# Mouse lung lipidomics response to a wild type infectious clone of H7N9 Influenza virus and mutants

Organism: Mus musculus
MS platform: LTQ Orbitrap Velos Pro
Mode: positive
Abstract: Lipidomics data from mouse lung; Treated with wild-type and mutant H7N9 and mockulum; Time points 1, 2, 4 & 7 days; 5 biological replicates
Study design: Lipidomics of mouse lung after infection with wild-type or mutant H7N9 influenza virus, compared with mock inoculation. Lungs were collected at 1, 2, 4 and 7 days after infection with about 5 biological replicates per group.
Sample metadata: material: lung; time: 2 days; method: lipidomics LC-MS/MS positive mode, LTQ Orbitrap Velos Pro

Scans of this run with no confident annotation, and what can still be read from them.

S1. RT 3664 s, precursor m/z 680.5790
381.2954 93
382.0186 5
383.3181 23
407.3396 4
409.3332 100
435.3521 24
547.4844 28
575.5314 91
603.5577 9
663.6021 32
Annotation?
The ion is C41H78NO6+. This scan alone may not settle the call.

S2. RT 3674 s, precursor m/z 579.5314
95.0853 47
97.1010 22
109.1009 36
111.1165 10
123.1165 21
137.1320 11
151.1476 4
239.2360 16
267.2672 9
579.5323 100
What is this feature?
Ion formula probably C37H71O4+.
Peak formulas, by exact mass: 95.0853 C7H11+; 97.1010 C7H13+; 109.1009 C8H13+; 111.1165 C8H15+; 123.1165 C9H15+; 137.1320 C10H17+; 151.1476 C11H19+; 239.2360 C16H31O+; 267.2672 C18H35O+; 579.5323 C37H71O4+ precursor

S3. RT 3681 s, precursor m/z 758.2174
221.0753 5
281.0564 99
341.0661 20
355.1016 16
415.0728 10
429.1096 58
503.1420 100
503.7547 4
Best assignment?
Likely siloxane background ion. This scan alone may not settle the call. (p = 0.93)

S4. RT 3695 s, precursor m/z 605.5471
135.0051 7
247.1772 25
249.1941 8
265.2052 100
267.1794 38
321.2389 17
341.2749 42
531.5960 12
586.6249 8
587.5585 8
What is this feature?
The ion is C39H73O4+. This scan alone may not settle the call. Some main peaks are unassigned, so the spectrum may be mixed.

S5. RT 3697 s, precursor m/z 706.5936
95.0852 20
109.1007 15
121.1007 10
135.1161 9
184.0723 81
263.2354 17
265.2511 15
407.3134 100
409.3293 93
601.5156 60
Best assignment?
Fragments with one fitting formula: 135.1161 C10H15+, 121.1007 C9H13+, 109.1007 C8H13+, 95.0852 C7H11+.

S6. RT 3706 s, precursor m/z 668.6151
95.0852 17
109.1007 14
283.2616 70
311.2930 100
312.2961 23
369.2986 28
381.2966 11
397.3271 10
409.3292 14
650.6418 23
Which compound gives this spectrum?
Ion formula probably C41H82NO5+.
Peak formulas, by exact mass: 95.0852 C7H11+; 109.1007 C8H13+; 283.2616 C18H35O2+; 311.2930 C20H39O2+; 369.2986 C22H41O4+

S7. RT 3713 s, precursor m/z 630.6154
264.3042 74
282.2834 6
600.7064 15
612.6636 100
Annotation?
The ion is C42H80NO2+. This scan alone may not settle the call. Some main peaks are unassigned, so the spectrum may be mixed.

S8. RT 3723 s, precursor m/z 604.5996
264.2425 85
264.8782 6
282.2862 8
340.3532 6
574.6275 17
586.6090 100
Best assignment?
The ion is C40H78NO2+. This scan alone may not settle the call. Some main peaks are unassigned, so the spectrum may be mixed.

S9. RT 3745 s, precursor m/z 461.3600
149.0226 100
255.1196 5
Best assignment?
Likely formula C29H48O4 ([M+H]+, ion C29H49O4+). Likely class: Benzene and substituted derivatives. (p = 0.91).
Peak formulas, by exact mass: 149.0226 C8H5O3+
Candidates for C29H48O4 [M+H]+, with the chance of each: 0.16 1-O-decyl 2-O-undecyl benzene-1,2-dicarboxylate, CCCCCCCCCCCOC(=O)c1ccccc1C(=O)OCCCCCCCCCC; 0.10 2-henicosoxycarbonylbenzoic acid, CCCCCCCCCCCCCCCCCCCCCOC(=O)c1ccccc1C(=O)O; 0.03 2-O-heptan-2-yl 1-O-tetradecyl benzene-1,2-dicarboxylate, CCCCCCCCCCCCCCOC(=O)c1ccccc1C(=O)OC(C)CCCCC; 0.71 none of these

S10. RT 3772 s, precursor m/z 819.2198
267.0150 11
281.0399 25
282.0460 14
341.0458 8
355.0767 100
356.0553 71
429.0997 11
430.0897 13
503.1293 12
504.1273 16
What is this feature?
Likely siloxane background ion. This scan alone may not settle the call. (p = 0.93)

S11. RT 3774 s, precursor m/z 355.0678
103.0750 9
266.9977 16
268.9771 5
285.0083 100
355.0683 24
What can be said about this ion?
Likely siloxane background ion. (p = 0.95)

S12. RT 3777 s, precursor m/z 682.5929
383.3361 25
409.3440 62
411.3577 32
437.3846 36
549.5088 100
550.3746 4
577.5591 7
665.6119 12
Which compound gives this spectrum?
The ion is C41H80NO6+. Likely class: Glycerolipids. This scan alone may not settle the call. (p = 0.97)

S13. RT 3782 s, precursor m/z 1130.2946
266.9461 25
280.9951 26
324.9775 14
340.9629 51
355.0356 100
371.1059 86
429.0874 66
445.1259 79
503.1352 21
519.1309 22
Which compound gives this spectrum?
Likely siloxane background ion. This scan alone may not settle the call. (p = 0.93)

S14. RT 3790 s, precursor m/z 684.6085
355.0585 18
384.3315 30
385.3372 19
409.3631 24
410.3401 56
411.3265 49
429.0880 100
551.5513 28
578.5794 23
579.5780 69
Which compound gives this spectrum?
Ion formula probably C41H82NO6+. This scan alone may not settle the call.

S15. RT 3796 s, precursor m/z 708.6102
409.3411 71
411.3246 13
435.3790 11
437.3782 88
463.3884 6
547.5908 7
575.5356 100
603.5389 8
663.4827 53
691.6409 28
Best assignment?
The ion is C43H82NO6+. This scan alone may not settle the call. Some main peaks are unassigned, so the spectrum may be mixed.

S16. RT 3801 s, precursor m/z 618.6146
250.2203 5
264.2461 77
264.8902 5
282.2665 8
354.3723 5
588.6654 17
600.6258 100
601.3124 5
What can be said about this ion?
The ion is C41H80NO2+. This scan alone may not settle the call. Some main peaks are unassigned, so the spectrum may be mixed.

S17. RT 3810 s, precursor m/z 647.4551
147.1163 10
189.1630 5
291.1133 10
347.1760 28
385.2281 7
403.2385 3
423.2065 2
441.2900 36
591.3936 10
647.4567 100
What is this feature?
[M+H]+ of C42H63O3P; best candidate, uncertain: Irgafos 168, CC(C)(C)c1ccc(OP(Oc2ccc(C(C)(C)C)cc2C(C)(C)C)Oc2ccc(C(C)(C)C)cc2C(C)(C)C)c(C(C)(C)C)c1. Likely class: Benzene and substituted derivatives. (p = 0.61).
Peak formulas, by exact mass: 147.1163 C11H15+; 189.1630 C14H21+; 291.1133 C16H20O3P+; 347.1760 C20H28O3P+; 403.2385 C24H36O3P+; 423.2065 C26H32O3P+; 591.3936 C38H56O3P+; 647.4567 C42H64O3P+ precursor
Candidates for C42H63O3P [M+H]+, with the chance of each: 0.61 Irgafos 168, CC(C)(C)c1ccc(OP(Oc2ccc(C(C)(C)C)cc2C(C)(C)C)Oc2ccc(C(C)(C)C)cc2C(C)(C)C)c(C(C)(C)C)c1; 0.04 tris(3,5-ditert-butylphenyl) phosphite, CC(C)(C)c1cc(OP(Oc2cc(C(C)(C)C)cc(C(C)(C)C)c2)Oc2cc(C(C)(C)C)cc(C(C)(C)C)c2)cc(C(C)(C)C)c1; 0.35 none of these

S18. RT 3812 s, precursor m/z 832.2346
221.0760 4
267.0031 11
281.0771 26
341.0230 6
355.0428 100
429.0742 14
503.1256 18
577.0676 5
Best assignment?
Likely siloxane background ion. This scan alone may not settle the call. (p = 0.93)

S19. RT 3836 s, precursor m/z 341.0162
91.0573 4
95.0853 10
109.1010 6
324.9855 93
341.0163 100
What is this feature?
Fragments with one fitting formula: 109.1010 C8H13+, 95.0853 C7H11+.

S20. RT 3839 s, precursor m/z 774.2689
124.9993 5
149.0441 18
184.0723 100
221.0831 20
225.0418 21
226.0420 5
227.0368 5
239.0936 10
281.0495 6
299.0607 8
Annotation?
Likely siloxane background ion. (p = 0.95)

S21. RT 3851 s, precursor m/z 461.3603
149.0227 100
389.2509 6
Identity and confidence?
Ion formula probably C29H49O4+. (p = 0.71).
Peak formulas, by exact mass: 149.0227 C8H5O3+
Candidates for C29H48O4 [M+H]+, with the chance of each: 0.18 1-O-decyl 2-O-undecyl benzene-1,2-dicarboxylate, CCCCCCCCCCCOC(=O)c1ccccc1C(=O)OCCCCCCCCCC; 0.08 1-O-decyl 2-O-(9-methyldecyl) benzene-1,2-dicarboxylate, CCCCCCCCCCOC(=O)c1ccccc1C(=O)OCCCCCCCCC(C)C; 0.05 2-O-(8-methylnonyl) 1-O-undecyl benzene-1,2-dicarboxylate, CCCCCCCCCCCOC(=O)c1ccccc1C(=O)OCCCCCCCC(C)C; 0.69 none of these

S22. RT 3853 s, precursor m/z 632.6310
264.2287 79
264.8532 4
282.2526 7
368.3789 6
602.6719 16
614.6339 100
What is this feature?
The ion is C42H82NO2+. This scan alone may not settle the call. Some main peaks are unassigned, so the spectrum may be mixed.

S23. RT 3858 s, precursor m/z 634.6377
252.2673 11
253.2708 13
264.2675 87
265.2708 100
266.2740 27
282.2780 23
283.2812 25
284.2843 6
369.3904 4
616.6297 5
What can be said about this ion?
Ion formula probably C42H82NO2+. The selected precursor is its M+2 isotope peak.

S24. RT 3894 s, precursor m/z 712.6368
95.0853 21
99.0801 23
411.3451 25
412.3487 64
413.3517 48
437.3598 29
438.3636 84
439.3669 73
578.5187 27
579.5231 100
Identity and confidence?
Ion formula probably C43H86NO6+.

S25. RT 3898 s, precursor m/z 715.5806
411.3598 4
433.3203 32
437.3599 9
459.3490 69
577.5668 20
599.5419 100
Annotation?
The ion is C43H80NaO6+. This scan alone may not settle the call.

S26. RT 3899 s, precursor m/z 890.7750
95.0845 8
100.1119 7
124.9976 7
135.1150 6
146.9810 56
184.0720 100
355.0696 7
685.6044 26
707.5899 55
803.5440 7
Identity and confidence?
Fragments with one fitting formula: 100.1119 C6H14N+, 95.0845 C7H11+.

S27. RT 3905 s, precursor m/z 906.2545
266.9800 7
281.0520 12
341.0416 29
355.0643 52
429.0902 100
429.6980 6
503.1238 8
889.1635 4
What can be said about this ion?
Likely siloxane background ion. (p = 0.95)

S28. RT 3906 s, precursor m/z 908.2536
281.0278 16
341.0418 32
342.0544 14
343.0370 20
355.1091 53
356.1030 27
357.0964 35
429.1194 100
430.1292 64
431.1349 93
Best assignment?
Likely siloxane background ion. This scan alone may not settle the call. (p = 0.93)

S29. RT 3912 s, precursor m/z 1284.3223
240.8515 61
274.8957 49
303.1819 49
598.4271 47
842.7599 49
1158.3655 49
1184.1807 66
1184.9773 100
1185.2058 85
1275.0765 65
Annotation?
Ion formula probably C63H58Cl2N9O17+. The selected precursor is its M+2 isotope peak.

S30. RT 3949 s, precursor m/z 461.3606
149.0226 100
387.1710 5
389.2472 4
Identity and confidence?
Likely formula C29H48O4 ([M+H]+, ion C29H49O4+). Likely class: Benzene and substituted derivatives. This scan alone may not settle the call. (p = 0.85).
Peak formulas, by exact mass: 149.0226 C8H5O3+
Candidates for C29H48O4 [M+H]+, with the chance of each: 0.13 1-O-decyl 2-O-undecyl benzene-1,2-dicarboxylate, CCCCCCCCCCCOC(=O)c1ccccc1C(=O)OCCCCCCCCCC; 0.08 2-henicosoxycarbonylbenzoic acid, CCCCCCCCCCCCCCCCCCCCCOC(=O)c1ccccc1C(=O)O; 0.79 none of these

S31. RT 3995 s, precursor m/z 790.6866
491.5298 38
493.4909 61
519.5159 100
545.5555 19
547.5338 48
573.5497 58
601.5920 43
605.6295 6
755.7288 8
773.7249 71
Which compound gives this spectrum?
The ion is C49H92NO6+. This scan alone may not settle the call.

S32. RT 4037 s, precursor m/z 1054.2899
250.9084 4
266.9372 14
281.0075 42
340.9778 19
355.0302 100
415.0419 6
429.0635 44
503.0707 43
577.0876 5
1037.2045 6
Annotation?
Likely siloxane background ion. This scan alone may not settle the call. (p = 0.93)

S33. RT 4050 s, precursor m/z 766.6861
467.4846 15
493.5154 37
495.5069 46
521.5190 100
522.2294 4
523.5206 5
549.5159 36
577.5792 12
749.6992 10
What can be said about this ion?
The ion is C47H92NO6+. This scan alone may not settle the call.

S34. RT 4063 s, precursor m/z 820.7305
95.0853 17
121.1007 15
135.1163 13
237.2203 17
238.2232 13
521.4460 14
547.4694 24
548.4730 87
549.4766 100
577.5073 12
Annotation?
Ion formula probably C51H98NO6+. This scan alone may not settle the call.
